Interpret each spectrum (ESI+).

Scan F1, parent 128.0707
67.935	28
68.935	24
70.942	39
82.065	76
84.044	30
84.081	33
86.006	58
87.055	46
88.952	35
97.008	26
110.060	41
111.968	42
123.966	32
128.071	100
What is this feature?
Mass differences fit H2O to 110.060, CO2 to 84.081, CH2O2 to 82.065. C6H10NO2+; most likely C6H9NO2 as [M+H]+. No structure assigned. Some main peaks are unassigned, so the spectrum may be mixed. tR 488 s.

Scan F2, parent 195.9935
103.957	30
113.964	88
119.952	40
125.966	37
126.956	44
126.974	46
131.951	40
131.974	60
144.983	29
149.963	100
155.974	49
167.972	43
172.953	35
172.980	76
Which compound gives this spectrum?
Likely inorganic or metal-containing ion. (p = 0.80). tR 490 s.

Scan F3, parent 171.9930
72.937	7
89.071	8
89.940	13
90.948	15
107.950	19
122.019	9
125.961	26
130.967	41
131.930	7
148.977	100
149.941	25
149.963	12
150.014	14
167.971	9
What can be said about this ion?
Likely inorganic or metal-containing ion. (p = 0.80). tR 488 s.

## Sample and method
Sample origin: Mus musculus
MS platform: Q-Exactive
Preparation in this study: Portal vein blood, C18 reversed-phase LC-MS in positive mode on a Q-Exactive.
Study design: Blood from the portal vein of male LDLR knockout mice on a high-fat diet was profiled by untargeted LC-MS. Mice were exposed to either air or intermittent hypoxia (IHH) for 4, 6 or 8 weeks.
This injection: method: C18 reversed-phase, positive mode, Q-Exactive; material: portal vein blood; latitude and longitude as deposited: 32.84 N, 117.26 W; genotype: LDLR knockout; time: 6 weeks; medium: high-fat diet; treatment: intermittent hypoxia (IHH)
Title: Mouse Blood Metabolites
MassIVE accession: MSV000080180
